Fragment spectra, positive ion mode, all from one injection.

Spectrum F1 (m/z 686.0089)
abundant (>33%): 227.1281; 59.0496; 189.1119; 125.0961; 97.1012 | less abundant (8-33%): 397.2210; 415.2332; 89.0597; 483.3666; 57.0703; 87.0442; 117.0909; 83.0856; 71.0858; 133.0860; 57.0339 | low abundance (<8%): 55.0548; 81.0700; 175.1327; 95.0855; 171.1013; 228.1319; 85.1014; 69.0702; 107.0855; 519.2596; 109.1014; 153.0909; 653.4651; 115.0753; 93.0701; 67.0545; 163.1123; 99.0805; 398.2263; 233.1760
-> Fragments with one fitting formula: 109.1014 C8H13+, 107.0855 C8H11+, 97.1012 C7H13+, 95.0855 C7H11+, 89.0597 C4H9O2+, 87.0442 C4H7O2+, 85.1014 C6H13+, 83.0856 C6H11+, 81.0700 C6H9+, 71.0858 C5H11+, 69.0702 C5H9+, 59.0496 C3H7O+, 57.0703 C4H9+, 57.0339 C3H5O+, 55.0548 C4H7+. Retention time: 334 s.

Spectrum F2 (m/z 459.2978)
abundant (>33%): 199.0237 [C8H7O6+]; 127.0390 [C6H7O3+] | less abundant (8-33%): 217.0344 [C8H9O7+]; 422.3501; 200.0272; 153.0183 [C7H5O4+]; 273.0967 [C12H17O7+]; 57.0704 [C4H9+]; 171.0287 [C7H7O5+] | low abundance (<8%): 440.3629; 95.0856 [C7H11+]; 81.0337 [C5H5O+]; 109.1013 [C8H13+]; 109.0285 [C6H5O2+]; 447.3470; 121.1014; 81.0700; 128.0424; 69.0702; 339.2319; 133.1009; 175.1477; 423.3538; 89.0598; 123.1168; 83.0857; 119.0855; 135.1167; 441.3713; 441.3333; 71.0858; 93.0699; 107.0855; 125.0234; 97.1013; 147.1169
-> Ion C24H43O8+, likely [M+H]+ of C24H42O8; structure open. A better scan would help confirm this. Confidence 0.72. Retention time: 308 s.
Chance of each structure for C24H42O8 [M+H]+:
- tetrabutyl butane-1,2,3,4-tetracarboxylate, CCCCOC(=O)CC(C(=O)OCCCC)C(CC(=O)OCCCC)C(=O)OCCCC 0.27
- tetrakis(2-methylpropyl) butane-1,2,3,4-tetracarboxylate, CC(C)COC(=O)CC(C(=O)OCC(C)C)C(CC(=O)OCC(C)C)C(=O)OCC(C)C 0.09
- tetrabutan-2-yl butane-1,2,3,4-tetracarboxylate, CCC(C)OC(=O)CC(C(=O)OC(C)CC)C(CC(=O)OC(C)CC)C(=O)OC(C)CC 0.03
- none of these 0.61

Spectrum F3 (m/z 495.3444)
abundant (>33%): 495.3448 [C30H48NaO4+ precursor]; 453.3340 [C28H46NaO3+] | less abundant (8-33%): 89.0598; 454.3368; 57.0704 [C4H9+]; 71.0857 [C5H11+]; 133.0857; 73.0286 [C3H5O2+]; 85.1012 [C6H13+] | low abundance (<8%): 477.3328 [C30H46NaO3+]; 239.1492; 95.0854 [C7H11+]; 81.0700 [C6H9+]; 455.3403; 365.1787; 107.0860 [C8H11+]; 177.1121; 109.1010 [C8H13+]; 135.1170 [C10H15+]; 121.1009 [C9H13+]; 93.0698 [C7H9+]; 69.0702 [C5H9+]; 308.1116; 149.0602 [C9H9O2+]; 85.0646 [C5H9O+]; 87.0439 [C4H7O2+]; 459.3824; 290.8182; 73.8934
-> Ion C30H48NaO4+, likely [M+Na]+ of C30H48O4; structure open. Confidence 0.77. Retention time: 329 s.
Chance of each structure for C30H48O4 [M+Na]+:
- CC(=O)Oc1cccc(CC=C(C)CCCC(C)CCCC(C)CCCC(C)C)c1OC(C)=O 0.08
- CC(=O)Oc1ccc(CC=C(C)CCCC(C)CCCC(C)CCCC(C)C)cc1OC(C)=O 0.06
- CC(=O)Oc1ccc(OC(C)=O)c(CC=C(C)CCCC(C)CCCC(C)CCCC(C)C)c1 0.05
- none of these 0.81

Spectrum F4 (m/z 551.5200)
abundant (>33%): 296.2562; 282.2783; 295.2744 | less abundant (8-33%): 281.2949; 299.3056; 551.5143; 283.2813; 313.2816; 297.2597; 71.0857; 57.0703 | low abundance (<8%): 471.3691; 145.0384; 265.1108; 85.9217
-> Fragments with one fitting formula: 71.0857 C5H11+, 57.0703 C4H9+. Retention time: 354 s.

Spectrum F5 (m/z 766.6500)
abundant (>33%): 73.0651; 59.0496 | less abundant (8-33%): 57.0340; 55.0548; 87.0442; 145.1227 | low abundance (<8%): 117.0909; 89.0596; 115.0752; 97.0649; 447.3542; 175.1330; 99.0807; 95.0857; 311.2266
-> Fragments with one fitting formula: 95.0857 C7H11+, 89.0596 C4H9O2+, 87.0442 C4H7O2+, 59.0496 C3H7O+, 57.0340 C3H5O+, 55.0548 C4H7+. Retention time: 350 s.

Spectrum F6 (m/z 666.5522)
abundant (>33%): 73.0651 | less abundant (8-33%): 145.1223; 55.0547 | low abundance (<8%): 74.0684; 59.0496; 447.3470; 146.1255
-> Tentative formulas, best first: C36H76NO9+ (score 0.49, explains 82%). Fragments with one fitting formula: 55.0547 C4H7+. Retention time: 333 s.

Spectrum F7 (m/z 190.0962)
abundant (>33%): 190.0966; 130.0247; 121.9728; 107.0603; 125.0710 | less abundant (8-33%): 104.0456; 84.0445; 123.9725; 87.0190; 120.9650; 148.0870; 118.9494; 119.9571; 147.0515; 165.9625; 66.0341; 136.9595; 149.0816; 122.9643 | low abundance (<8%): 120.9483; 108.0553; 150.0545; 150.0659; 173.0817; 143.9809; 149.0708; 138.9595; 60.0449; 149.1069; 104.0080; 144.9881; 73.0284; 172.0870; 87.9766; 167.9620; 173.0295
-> Ion C10H12N3O+, likely [M+H]+ of C10H11N3O; structure open. Retention time: 348 s.

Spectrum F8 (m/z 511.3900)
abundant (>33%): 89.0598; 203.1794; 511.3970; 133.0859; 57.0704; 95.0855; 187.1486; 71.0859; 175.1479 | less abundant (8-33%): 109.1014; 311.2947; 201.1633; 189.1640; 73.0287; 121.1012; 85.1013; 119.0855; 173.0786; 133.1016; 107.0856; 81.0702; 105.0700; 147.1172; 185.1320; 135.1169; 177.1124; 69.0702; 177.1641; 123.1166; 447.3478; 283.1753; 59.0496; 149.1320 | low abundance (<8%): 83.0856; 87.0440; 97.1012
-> Fragments with one fitting formula: 149.1320 C11H17+, 147.1172 C11H15+, 135.1169 C10H15+, 133.1016 C10H13+, 123.1166 C9H15+, 121.1012 C9H13+, 119.0855 C9H11+, 109.1014 C8H13+, 107.0856 C8H11+, 105.0700 C8H9+, 97.1012 C7H13+, 95.0855 C7H11+, 89.0598 C4H9O2+, 87.0440 C4H7O2+, 85.1013 C6H13+, 83.0856 C6H11+, 81.0702 C6H9+, 73.0287 C3H5O2+, 71.0859 C5H11+, 69.0702 C5H9+, 59.0496 C3H7O+, 57.0704 C4H9+. Retention time: 329 s.

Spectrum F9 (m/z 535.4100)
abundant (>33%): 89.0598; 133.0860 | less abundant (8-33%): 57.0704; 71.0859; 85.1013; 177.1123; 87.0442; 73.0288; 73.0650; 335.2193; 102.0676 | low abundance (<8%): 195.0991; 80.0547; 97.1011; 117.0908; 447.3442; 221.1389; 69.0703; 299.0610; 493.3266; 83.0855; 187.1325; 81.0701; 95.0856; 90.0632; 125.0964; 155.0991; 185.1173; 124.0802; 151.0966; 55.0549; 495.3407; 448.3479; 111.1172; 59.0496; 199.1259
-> Fragments with one fitting formula: 97.1011 C7H13+, 89.0598 C4H9O2+, 87.0442 C4H7O2+, 85.1013 C6H13+, 73.0288 C3H5O2+, 71.0859 C5H11+, 69.0703 C5H9+, 57.0704 C4H9+. Retention time: 319 s.

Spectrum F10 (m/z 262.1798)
abundant (>33%): 262.1799 [C16H24NO2+ precursor] | less abundant (8-33%): 58.0656 [C3H8N+] | low abundance (<8%): 57.0703 [C4H9+]; 189.0918 [C12H13O2+]; 64.9777; 59.0609; 69.0449; 63.0486
-> Ion formula probably C16H24NO2+. Confidence 0.64. Retention time: 407 s.
Chance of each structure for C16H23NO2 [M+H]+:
- (2,2,6,6-tetramethylpiperidin-4-yl) benzoate, CC1(C)CC(OC(=O)c2ccccc2)CC(C)(C)N1 0.15
- none of these 0.85

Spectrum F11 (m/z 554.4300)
abundant (>33%): 89.0598 [C4H9O2+]; 133.0859 [C6H13O3+]; 73.0287 [C3H5O2+]; 71.0858 [C5H11+]; 57.0704 [C4H9+] | less abundant (8-33%): 85.1013 [C6H13+]; 177.1122 [C8H17O4+]; 327.2013 [C14H31O8+]; 101.0710; 163.0754 [C10H11O2+]; 87.0442 [C4H7O2+] | low abundance (<8%): 69.0701 [C5H9+]; 134.0892; 73.0650 [C4H9O+]; 59.0496 [C3H7O+]; 447.3460; 117.0910 [C6H13O2+]; 205.1066 [C9H17O5+]; 99.1170 [C7H15+]; 103.0389 [C4H7O3+]; 90.0630; 111.1167; 239.1494; 59.0609; 97.1012; 554.4256 [C28H60NO9+ precursor]; 221.1382; 537.4374; 164.0785; 81.0700; 509.4048; 83.0856; 103.0754; 107.0702; 95.0857; 283.1761
-> Ion formula probably C28H60NO9+. A better scan would help confirm this. Confidence 0.62. Retention time: 306 s.
Chance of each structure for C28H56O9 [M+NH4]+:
- CCCCCCCCCCCCCC(=O)OCCOCCOCCOCCOCCOCCOCCO 0.14
- none of these 0.86

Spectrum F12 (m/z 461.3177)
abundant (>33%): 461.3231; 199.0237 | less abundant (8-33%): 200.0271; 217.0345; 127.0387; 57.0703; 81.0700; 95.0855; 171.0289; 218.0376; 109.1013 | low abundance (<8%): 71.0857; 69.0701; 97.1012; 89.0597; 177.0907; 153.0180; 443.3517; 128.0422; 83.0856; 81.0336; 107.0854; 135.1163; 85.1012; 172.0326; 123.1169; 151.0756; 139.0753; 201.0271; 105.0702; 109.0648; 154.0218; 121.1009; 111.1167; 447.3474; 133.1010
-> Fragments with one fitting formula: 135.1163 C10H15+, 123.1169 C9H15+, 121.1009 C9H13+, 111.1167 C8H15+, 109.1013 C8H13+, 107.0854 C8H11+, 105.0702 C8H9+, 97.1012 C7H13+, 95.0855 C7H11+, 89.0597 C4H9O2+, 85.1012 C6H13+, 83.0856 C6H11+, 81.0700 C6H9+, 71.0857 C5H11+, 69.0701 C5H9+, 57.0703 C4H9+. Retention time: 306 s.

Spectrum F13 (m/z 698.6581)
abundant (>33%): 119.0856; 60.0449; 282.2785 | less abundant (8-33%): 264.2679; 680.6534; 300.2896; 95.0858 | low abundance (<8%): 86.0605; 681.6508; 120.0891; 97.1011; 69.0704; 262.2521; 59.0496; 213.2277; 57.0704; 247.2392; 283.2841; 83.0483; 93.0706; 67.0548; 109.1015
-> Ion formula probably C43H86NO5+. The selected precursor is its M+2 isotope peak. Confidence 0.54. Retention time: 376 s.

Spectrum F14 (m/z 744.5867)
abundant (>33%): 89.0598 [C4H9O2+]; 133.0858 [C6H13O3+] | less abundant (8-33%): 57.0704 [C4H9+]; 71.0859 [C5H11+]; 85.1014 [C6H13+]; 59.0496 [C3H7O+]; 184.0735 [C9H12O4+•]; 87.0442 [C4H7O2+]; 117.0909 [C6H13O2+]; 177.1121 [C8H17O4+]; 73.0652 [C4H9O+] | low abundance (<8%): 83.0857 [C6H11+]; 447.3469; 95.0855 [C7H11+]; 73.0287 [C3H5O2+]; 739.9769; 448.3455; 715.0364; 90.0632; 97.1013; 67.0547; 55.0550; 285.8260; 109.1016; 111.1176; 59.0610
-> Tentatively CCCCCCCCCCCCCCCCOCCOCCOCCOCCOCCOCCOCCOCCOCCOCCOCCO or a related isomer (C38H78O12, [M+NH4]+). Confidence 0.64. Retention time: 327 s.
Chance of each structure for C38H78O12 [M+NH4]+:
- CCCCCCCCCCCCCCCCOCCOCCOCCOCCOCCOCCOCCOCCOCCOCCOCCO 0.64
- none of these 0.36

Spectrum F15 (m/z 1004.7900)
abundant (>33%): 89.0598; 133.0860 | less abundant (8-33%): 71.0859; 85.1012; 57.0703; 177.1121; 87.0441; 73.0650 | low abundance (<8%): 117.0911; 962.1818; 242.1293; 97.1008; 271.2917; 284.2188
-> Fragments with one fitting formula: 89.0598 C4H9O2+, 87.0441 C4H7O2+, 85.1012 C6H13+, 71.0859 C5H11+, 57.0703 C4H9+. Retention time: 393 s.

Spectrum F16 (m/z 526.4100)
abundant (>33%): 89.0598; 133.0858; 57.0703 [C4H9+]; 87.0442 [C4H7O2+]; 71.0858 [C5H11+] | less abundant (8-33%): 85.1013 [C6H13+]; 299.2578 [C18H35O3+]; 95.0856 [C7H11+]; 73.0286 [C3H5O2+]; 177.1127; 447.3485 [C28H47O4+]; 73.0651 [C4H9O+]; 69.0703 [C5H9+]; 99.0441 [C5H7O2+]; 83.0858 [C6H11+]; 133.1012 [C10H13+]; 97.1012 [C7H13+]; 59.0496 [C3H7O+]; 81.0701 [C6H9+]; 93.0699 [C7H9+] | low abundance (<8%): 139.1118 [C9H15O+]; 121.1012 [C9H13+]; 117.0908 [C6H13O2+]; 88.0475; 193.1220 [C12H17O2+]; 97.0648 [C6H9O+]; 147.1164 [C11H15+]; 211.1328 [C12H19O3+]; 90.0632; 111.1169; 55.0548; 85.0650; 59.0608; 109.1010; 157.1220; 134.0895
-> Ion C30H56NO6+, likely [M+NH4]+ of C30H52O6; structure open. Confidence 0.87. Retention time: 310 s.

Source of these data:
Organism or sample type: Homo sapiens
Instrument: Q Exactive
Sample: method: C18 reverse phase, positive ESI, Q Exactive; material: oral cavity swab; extract: ethanol-water (9:1); time: day 8
